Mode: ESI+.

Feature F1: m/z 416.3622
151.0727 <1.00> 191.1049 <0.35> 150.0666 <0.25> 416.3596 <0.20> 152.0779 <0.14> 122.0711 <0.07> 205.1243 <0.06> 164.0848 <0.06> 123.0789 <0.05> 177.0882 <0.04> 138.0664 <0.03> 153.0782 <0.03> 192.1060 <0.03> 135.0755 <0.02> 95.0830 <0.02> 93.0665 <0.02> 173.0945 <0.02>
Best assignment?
Ranked ion formulas (unconfirmed): C26H46N3O+, score 0.64. Top candidate: [M+H]+ of C26H45N3O. If C26H46N3O+: main product ions: 150.0666 C7H8N3O+, 123.0789 C8H11O+, 122.0711 C6H8N3+. RT 598 s.

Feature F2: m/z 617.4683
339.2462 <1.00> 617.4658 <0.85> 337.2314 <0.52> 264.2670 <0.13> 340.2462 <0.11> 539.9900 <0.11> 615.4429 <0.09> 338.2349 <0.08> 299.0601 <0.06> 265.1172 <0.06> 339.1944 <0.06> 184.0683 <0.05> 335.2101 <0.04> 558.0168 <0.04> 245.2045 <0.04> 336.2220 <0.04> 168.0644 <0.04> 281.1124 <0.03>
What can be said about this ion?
C36H66NaO6+; most likely C36H66O6 as [M+Na]+. No structure assigned. This scan alone may not settle the call. RT 539 s.
Annotated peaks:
- 617.4658 C36H66NaO6+ precursor
- 339.2462 C18H36NaO4+
- 337.2314 C18H34NaO4+

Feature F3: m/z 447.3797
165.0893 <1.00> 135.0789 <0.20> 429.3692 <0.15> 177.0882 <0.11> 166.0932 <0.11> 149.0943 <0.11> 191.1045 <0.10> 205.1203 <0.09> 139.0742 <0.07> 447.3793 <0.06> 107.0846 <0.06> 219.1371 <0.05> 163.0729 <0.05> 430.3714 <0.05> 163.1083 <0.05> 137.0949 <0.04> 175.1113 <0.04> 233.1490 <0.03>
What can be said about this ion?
C29H51O3+; most likely C29H50O3 as [M+H]+. No structure assigned. Class: Prenol lipids. RT 594 s.
Candidates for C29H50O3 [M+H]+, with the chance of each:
- Tocopherylquinone, CC1=C(C)C(=O)C(CCC(C)(O)CCCC(C)CCCC(C)CCCC(C)C)=C(C)C1=O: 0.50
- CC1=C(C)C(=O)C2(CCC(C)CCCC(C)CCCC(C)CCCC(C)C)OC2(C)C1=O: 0.06
- CC1=C(C)C2=C(CCC(C)(CCCC(C)CCCC(C)CCCC(C)C)O2)C(C)(O)C1=O: 0.06
- Cc1c(O)c(C)c2c(c1CO)OC(C)(CCCC(C)CCCC(C)CCCC(C)C)CC2: 0.05
- CC1=C(C)C(C)(O)C(=O)C2=C1OC(C)(CCCC(C)CCCC(C)CCCC(C)C)CC2: 0.04
- none of these: 0.29
Annotated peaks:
- 447.3793 C29H51O3+ precursor
- 429.3692 C29H49O2+ (loss of H2O)
- 219.1371 C14H19O2+
- 205.1203 C13H17O2+
- 191.1045 C12H15O2+
- 165.0893 C10H13O2+
- 163.0729 C10H11O2+
- 149.0943 C10H13O+
- 139.0742 C8H11O2+
- 135.0789 C9H11O+
- 107.0846 C8H11+

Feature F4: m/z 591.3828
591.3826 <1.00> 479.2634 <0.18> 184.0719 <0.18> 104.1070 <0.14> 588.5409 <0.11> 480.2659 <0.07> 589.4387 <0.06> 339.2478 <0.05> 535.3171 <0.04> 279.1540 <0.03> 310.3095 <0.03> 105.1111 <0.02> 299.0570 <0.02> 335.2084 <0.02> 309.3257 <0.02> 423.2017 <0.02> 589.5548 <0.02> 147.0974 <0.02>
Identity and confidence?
Neutral losses: C4H8 to 535.3171. Fragments with one fitting formula: 104.1070 C5H14NO+. Possible markers: 104.1070 (choline). RT 556 s.

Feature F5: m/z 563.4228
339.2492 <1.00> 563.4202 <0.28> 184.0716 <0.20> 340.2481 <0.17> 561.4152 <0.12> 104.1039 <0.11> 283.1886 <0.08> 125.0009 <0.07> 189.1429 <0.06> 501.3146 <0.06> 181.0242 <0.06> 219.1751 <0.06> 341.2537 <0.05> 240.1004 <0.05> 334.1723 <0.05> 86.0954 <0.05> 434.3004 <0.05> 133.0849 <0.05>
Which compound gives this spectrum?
Tentative composition C32H60NaO6+. This scan alone may not settle the call. RT 512 s.
Annotated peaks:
- 563.4202 C32H60NaO6+ precursor
- 219.1751 C15H23O+

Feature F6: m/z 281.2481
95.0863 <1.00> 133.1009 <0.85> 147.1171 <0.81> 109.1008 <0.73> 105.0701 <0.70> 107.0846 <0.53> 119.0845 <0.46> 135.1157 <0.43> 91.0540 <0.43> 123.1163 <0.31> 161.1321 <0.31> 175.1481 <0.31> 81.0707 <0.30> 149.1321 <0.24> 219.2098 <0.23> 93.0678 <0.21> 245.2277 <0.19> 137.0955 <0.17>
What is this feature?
Tentative composition C18H33O2+. This scan alone may not settle the call. RT 472 s.
Annotated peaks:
- 245.2277 C18H29+ (loss of 2 H2O)
- 219.2098 C16H27+ (loss of C2H6O2)
- 149.1321 C11H17+
- 147.1171 C11H15+
- 137.0955 C9H13O+
- 135.1157 C10H15+
- 133.1009 C10H13+
- 123.1163 C9H15+
- 119.0845 C9H11+
- 109.1008 C8H13+
- 107.0846 C8H11+
- 105.0701 C8H9+
- 95.0863 C7H11+
- 93.0678 C7H9+
- 91.0540 C7H7+
- 81.0707 C6H9+

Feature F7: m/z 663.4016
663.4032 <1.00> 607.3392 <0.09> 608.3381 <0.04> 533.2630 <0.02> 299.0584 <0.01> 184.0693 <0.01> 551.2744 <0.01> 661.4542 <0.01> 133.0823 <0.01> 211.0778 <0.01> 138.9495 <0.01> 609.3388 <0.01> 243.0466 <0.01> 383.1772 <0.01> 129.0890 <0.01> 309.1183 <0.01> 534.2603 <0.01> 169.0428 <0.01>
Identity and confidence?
Neutral losses: C4H8 to 607.3392. RT 542 s.

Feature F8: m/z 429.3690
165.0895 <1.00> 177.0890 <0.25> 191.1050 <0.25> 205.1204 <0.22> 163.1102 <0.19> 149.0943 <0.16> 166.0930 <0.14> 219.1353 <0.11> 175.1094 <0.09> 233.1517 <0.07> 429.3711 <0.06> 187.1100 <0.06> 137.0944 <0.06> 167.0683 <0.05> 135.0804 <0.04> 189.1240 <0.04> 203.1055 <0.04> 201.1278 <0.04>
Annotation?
C29H49O2+; most likely C29H48O2 as [M+H]+. No structure assigned. Class: Prenol lipids. RT 590 s.
Candidates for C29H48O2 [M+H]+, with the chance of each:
- C=C(C)CCCC(C)CCCC(C)CCCC1(C)CCc2c(C)c(O)c(C)c(C)c2O1: 0.30
- C=C(C)C(CCC(C)CCCC(C)C)CCC1(C)CCc2c(C)c(O)c(C)c(C)c2O1: 0.03
- none of these: 0.67
Annotated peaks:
- 429.3711 C29H49O2+ precursor
- 233.1517 C15H21O2+
- 219.1353 C14H19O2+
- 205.1204 C13H17O2+
- 191.1050 C12H15O2+
- 187.1100 C13H15O+
- 177.0890 C11H13O2+
- 175.1094 C12H15O+
- 165.0895 C10H13O2+
- 163.1102 C11H15O+
- 149.0943 C10H13O+
- 137.0944 C9H13O+
- 135.0804 C9H11O+

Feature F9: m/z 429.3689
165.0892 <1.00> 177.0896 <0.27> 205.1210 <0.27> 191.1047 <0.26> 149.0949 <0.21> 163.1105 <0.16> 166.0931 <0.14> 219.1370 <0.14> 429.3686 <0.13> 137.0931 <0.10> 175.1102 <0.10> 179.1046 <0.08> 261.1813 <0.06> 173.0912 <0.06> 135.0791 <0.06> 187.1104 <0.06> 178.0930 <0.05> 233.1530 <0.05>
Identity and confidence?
C29H49O2+; most likely C29H48O2 as [M+H]+. No structure assigned. Class: Prenol lipids. RT 581 s.
Candidates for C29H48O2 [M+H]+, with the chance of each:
- C=C(C)CCCC(C)CCCC(C)CCCC1(C)CCc2c(C)c(O)c(C)c(C)c2O1: 0.30
- C=C(C)C(CCC(C)CCCC(C)C)CCC1(C)CCc2c(C)c(O)c(C)c(C)c2O1: 0.03
- none of these: 0.67
Annotated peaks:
- 429.3686 C29H49O2+ precursor
- 261.1813 C17H25O2+
- 233.1530 C15H21O2+
- 219.1370 C14H19O2+
- 205.1210 C13H17O2+
- 191.1047 C12H15O2+
- 187.1104 C13H15O+
- 179.1046 C11H15O2+
- 177.0896 C11H13O2+
- 175.1102 C12H15O+
- 165.0892 C10H13O2+
- 163.1105 C11H15O+
- 149.0949 C10H13O+
- 135.0791 C9H11O+

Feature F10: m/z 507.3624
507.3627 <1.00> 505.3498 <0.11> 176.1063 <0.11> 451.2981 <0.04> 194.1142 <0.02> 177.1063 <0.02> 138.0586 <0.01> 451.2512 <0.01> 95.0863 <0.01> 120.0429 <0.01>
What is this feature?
Neutral losses: C4H8 to 451.2981. Fragments with one fitting formula: 95.0863 C7H11+. RT 556 s.

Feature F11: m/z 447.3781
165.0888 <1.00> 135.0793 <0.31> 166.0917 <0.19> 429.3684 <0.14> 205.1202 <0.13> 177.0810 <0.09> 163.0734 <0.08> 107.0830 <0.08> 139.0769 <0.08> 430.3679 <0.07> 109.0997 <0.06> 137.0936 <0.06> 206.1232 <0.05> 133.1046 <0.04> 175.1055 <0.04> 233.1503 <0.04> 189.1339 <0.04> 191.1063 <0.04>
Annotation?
C29H51O3+; most likely C29H50O3 as [M+H]+. No structure assigned. RT 592 s.
Candidates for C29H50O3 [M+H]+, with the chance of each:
- Tocopherylquinone, CC1=C(C)C(=O)C(CCC(C)(O)CCCC(C)CCCC(C)CCCC(C)C)=C(C)C1=O: 0.50
- CC1=C(C)C(=O)C2(CCC(C)CCCC(C)CCCC(C)CCCC(C)C)OC2(C)C1=O: 0.06
- CC1=C(C)C2=C(CCC(C)(CCCC(C)CCCC(C)CCCC(C)C)O2)C(C)(O)C1=O: 0.06
- Cc1c(O)c(C)c2c(c1CO)OC(C)(CCCC(C)CCCC(C)CCCC(C)C)CC2: 0.05
- CC1=C(C)C(C)(O)C(=O)C2=C1OC(C)(CCCC(C)CCCC(C)CCCC(C)C)CC2: 0.04
- none of these: 0.29
Annotated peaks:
- 429.3684 C29H49O2+ (loss of H2O)
- 233.1503 C15H21O2+
- 205.1202 C13H17O2+
- 191.1063 C12H15O2+
- 165.0888 C10H13O2+
- 163.0734 C10H11O2+
- 135.0793 C9H11O+
- 109.0997 C8H13+

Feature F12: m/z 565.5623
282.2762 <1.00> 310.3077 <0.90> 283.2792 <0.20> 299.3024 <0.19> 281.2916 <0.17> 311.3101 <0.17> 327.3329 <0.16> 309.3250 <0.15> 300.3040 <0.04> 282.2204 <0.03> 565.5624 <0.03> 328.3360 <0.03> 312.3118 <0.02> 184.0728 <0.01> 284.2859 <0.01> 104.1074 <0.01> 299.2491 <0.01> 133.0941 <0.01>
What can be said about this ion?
[M+H]+ of C36H72N2O2; probably N-[2-(hexadecanoylamino)ethyl]octadecanamide, CCCCCCCCCCCCCCCCCC(=O)NCCNC(=O)CCCCCCCCCCCCCCC or a near isomer. Class: Fatty Acyls. RT 560 s.
Candidates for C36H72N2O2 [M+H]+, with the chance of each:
- N-[2-(hexadecanoylamino)ethyl]octadecanamide, CCCCCCCCCCCCCCCCCC(=O)NCCNC(=O)CCCCCCCCCCCCCCC: 0.73
- none of these: 0.27
Annotated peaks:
- 565.5624 C36H73N2O2+ precursor
- 327.3329 C20H43N2O+
- 310.3077 C20H40NO+
- 309.3250 C20H41N2+
- 299.3024 C18H39N2O+
- 282.2762 C18H36NO+
- 281.2916 C18H37N2+

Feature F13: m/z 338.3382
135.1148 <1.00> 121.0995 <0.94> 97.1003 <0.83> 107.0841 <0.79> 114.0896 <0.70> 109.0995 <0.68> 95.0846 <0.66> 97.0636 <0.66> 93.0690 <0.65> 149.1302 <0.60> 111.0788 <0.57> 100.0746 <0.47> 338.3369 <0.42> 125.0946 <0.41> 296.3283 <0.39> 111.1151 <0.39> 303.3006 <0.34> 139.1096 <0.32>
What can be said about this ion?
A weak lead: FA 22:1 amide, C22H43NO, [M+H]+. RT 546 s.
Annotated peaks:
- 338.3369 C22H44NO+ precursor
- 303.3006 C22H39+ (loss of H2O + NH3)
- 296.3283 C20H42N+ (loss of C2H2O)
- 149.1302 C11H17+
- 139.1096 C9H15O+
- 135.1148 C10H15+
- 125.0946 C8H13O+
- 121.0995 C9H13+
- 114.0896 C6H12NO+
- 111.1151 C8H15+
- 111.0788 C7H11O+
- 109.0995 C8H13+
- 107.0841 C8H11+
- 100.0746 C5H10NO+
- 97.1003 C7H13+
- 97.0636 C6H9O+
- 95.0846 C7H11+
- 93.0690 C7H9+

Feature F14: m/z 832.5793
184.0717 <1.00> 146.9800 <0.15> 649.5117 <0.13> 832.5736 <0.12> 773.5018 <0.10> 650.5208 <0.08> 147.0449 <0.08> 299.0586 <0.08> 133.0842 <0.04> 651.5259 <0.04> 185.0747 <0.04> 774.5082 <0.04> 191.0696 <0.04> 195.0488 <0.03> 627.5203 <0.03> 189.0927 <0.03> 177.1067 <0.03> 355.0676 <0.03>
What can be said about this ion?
Tentative composition C46H84NNaO8P+. Class: Glycerophospholipids. RT 565 s.
Annotated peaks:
- 832.5736 C46H84NNaO8P+ precursor
- 773.5018 C43H75NaO8P+ (loss of C3H9N)
- 147.0449 C9H7O2+
- 146.9800 C2H5NaO4P+

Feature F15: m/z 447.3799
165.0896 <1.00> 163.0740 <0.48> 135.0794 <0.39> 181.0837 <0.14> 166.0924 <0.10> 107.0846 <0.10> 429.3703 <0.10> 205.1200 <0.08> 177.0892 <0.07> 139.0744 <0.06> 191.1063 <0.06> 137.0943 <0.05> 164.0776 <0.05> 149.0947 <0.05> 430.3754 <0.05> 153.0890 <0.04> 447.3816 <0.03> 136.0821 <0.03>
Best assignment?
C29H51O3+; most likely C29H50O3 as [M+H]+. No structure assigned. Class: Prenol lipids. RT 606 s.
Candidates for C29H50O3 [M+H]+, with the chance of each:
- Tocopherylquinone, CC1=C(C)C(=O)C(CCC(C)(O)CCCC(C)CCCC(C)CCCC(C)C)=C(C)C1=O: 0.50
- CC1=C(C)C(=O)C2(CCC(C)CCCC(C)CCCC(C)CCCC(C)C)OC2(C)C1=O: 0.06
- CC1=C(C)C2=C(CCC(C)(CCCC(C)CCCC(C)CCCC(C)C)O2)C(C)(O)C1=O: 0.06
- Cc1c(O)c(C)c2c(c1CO)OC(C)(CCCC(C)CCCC(C)CCCC(C)C)CC2: 0.05
- CC1=C(C)C(C)(O)C(=O)C2=C1OC(C)(CCCC(C)CCCC(C)CCCC(C)C)CC2: 0.04
- none of these: 0.29
Annotated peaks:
- 447.3816 C29H51O3+ precursor
- 429.3703 C29H49O2+ (loss of H2O)
- 205.1200 C13H17O2+
- 191.1063 C12H15O2+
- 181.0837 C10H13O3+
- 177.0892 C11H13O2+
- 165.0896 C10H13O2+
- 163.0740 C10H11O2+
- 149.0947 C10H13O+
- 139.0744 C8H11O2+
- 137.0943 C9H13O+
- 135.0794 C9H11O+
- 107.0846 C8H11+

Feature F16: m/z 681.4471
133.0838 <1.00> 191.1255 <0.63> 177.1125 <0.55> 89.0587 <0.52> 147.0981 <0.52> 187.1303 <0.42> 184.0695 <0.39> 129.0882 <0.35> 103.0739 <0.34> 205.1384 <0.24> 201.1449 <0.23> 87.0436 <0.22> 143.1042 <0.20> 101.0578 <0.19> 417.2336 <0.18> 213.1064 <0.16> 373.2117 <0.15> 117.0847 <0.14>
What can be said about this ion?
Fragments with one fitting formula: 89.0587 C4H9O2+, 87.0436 C4H7O2+. Possible markers: 89.0587 (polyethylene glycol unit). RT 454 s.

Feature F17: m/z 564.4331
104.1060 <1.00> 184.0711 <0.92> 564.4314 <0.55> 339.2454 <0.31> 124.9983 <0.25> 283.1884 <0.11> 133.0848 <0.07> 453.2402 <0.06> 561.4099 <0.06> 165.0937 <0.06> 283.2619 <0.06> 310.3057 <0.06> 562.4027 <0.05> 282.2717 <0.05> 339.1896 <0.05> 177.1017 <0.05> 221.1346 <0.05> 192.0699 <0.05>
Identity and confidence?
A weak lead: LPC O-22:1, C30H62NO6P, [M+H]+. RT 516 s.
Annotated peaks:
- 564.4314 C30H63NO6P+ precursor
- 339.1896 C15H32O6P+
- 283.2619 C18H35O2+
- 184.0711 C5H15NO4P+
- 124.9983 C2H6O4P+
- 104.1060 C5H14NO+

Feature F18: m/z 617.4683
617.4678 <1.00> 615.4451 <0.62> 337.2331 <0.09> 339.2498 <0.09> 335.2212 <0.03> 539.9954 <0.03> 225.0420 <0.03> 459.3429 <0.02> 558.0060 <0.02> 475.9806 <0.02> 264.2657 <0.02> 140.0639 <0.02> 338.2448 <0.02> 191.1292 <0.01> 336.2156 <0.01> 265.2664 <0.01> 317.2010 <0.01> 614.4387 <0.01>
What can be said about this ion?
Tentative composition C36H66NaO6+. This scan alone may not settle the call. RT 528 s.

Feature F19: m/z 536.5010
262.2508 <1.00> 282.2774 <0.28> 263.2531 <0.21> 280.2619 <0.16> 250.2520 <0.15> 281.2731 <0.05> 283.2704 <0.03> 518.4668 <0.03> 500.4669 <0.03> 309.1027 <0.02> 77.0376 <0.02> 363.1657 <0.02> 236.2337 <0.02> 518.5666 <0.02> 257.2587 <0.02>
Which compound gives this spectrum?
A weak lead: Cer 34:2;O2, C34H65NO3, [M+H]+. RT 601 s.
Annotated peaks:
- 282.2774 C18H36NO+
- 280.2619 C18H34NO+
- 262.2508 C18H32N+
- 250.2520 C17H32N+

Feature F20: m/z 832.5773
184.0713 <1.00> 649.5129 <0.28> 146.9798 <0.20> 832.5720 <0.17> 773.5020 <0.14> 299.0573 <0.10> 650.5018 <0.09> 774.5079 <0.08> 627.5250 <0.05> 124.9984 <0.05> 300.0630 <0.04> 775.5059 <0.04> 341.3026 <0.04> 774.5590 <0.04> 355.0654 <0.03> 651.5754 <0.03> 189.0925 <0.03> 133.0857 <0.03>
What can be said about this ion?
Tentative composition C46H84NNaO8P+. RT 574 s.
Annotated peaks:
- 832.5720 C46H84NNaO8P+ precursor
- 774.5079 C42H74NNaO8P+ (loss of C4H10)
- 773.5020 C43H75NaO8P+ (loss of C3H9N)
- 146.9798 C2H5NaO4P+

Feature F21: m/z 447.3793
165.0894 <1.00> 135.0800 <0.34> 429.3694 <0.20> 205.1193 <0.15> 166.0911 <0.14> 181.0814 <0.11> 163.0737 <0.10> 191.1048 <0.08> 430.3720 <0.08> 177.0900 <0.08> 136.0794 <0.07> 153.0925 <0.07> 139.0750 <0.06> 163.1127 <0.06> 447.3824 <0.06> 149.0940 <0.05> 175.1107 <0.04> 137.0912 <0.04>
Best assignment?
C29H51O3+; most likely C29H50O3 as [M+H]+. No structure assigned. RT 595 s.
Candidates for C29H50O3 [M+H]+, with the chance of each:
- Tocopherylquinone, CC1=C(C)C(=O)C(CCC(C)(O)CCCC(C)CCCC(C)CCCC(C)C)=C(C)C1=O: 0.50
- CC1=C(C)C(=O)C2(CCC(C)CCCC(C)CCCC(C)CCCC(C)C)OC2(C)C1=O: 0.06
- CC1=C(C)C2=C(CCC(C)(CCCC(C)CCCC(C)CCCC(C)C)O2)C(C)(O)C1=O: 0.06
- Cc1c(O)c(C)c2c(c1CO)OC(C)(CCCC(C)CCCC(C)CCCC(C)C)CC2: 0.05
- CC1=C(C)C(C)(O)C(=O)C2=C1OC(C)(CCCC(C)CCCC(C)CCCC(C)C)CC2: 0.04
- none of these: 0.29
Annotated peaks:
- 447.3824 C29H51O3+ precursor
- 429.3694 C29H49O2+ (loss of H2O)
- 205.1193 C13H17O2+
- 191.1048 C12H15O2+
- 177.0900 C11H13O2+
- 175.1107 C12H15O+
- 165.0894 C10H13O2+
- 163.1127 C11H15O+
- 163.0737 C10H11O2+
- 149.0940 C10H13O+
- 139.0750 C8H11O2+
- 135.0800 C9H11O+

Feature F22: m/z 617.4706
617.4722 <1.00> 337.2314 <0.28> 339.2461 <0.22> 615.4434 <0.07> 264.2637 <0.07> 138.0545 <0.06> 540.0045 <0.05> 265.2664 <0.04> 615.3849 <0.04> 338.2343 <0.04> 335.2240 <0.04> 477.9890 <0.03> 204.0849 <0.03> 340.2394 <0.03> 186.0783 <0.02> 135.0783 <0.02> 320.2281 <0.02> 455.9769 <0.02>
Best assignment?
C36H66NaO6+; most likely C36H66O6 as [M+Na]+. No structure assigned. This scan alone may not settle the call. RT 537 s.
Annotated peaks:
- 617.4722 C36H66NaO6+ precursor
- 339.2461 C18H36NaO4+
- 337.2314 C18H34NaO4+

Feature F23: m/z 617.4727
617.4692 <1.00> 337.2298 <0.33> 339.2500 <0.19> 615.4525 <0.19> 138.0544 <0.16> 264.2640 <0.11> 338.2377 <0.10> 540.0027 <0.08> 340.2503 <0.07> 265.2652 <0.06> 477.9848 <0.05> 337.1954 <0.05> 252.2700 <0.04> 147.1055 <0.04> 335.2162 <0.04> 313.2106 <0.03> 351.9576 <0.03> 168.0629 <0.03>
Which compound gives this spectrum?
Tentative composition C36H66NaO6+. This scan alone may not settle the call. RT 535 s.

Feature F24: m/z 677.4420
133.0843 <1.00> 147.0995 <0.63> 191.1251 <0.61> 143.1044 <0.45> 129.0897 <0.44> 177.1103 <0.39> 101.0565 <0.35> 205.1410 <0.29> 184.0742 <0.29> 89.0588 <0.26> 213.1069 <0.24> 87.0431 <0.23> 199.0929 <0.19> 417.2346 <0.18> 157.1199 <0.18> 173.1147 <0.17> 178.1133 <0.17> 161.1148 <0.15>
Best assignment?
Fragments with one fitting formula: 89.0588 C4H9O2+, 87.0431 C4H7O2+. Possible markers: 89.0588 (polyethylene glycol unit). RT 458 s.

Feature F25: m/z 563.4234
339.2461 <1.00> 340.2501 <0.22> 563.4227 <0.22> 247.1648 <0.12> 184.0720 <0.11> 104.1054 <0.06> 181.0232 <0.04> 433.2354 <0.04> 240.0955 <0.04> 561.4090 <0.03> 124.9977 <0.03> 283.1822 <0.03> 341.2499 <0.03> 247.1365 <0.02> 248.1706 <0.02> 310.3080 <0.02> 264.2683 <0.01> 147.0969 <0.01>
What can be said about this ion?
Tentative composition C32H60NaO6+. RT 508 s.
Annotated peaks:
- 563.4227 C32H60NaO6+ precursor
- 339.2461 C18H36NaO4+
- 247.1648 C14H24NaO2+

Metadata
Source: Homo sapiens
Mass spectrometer: maXis
Sample metadata: material: plasma
Project: S aureus infection biomarkers
Keywords: GNPS, Metabolomics, plasma, human
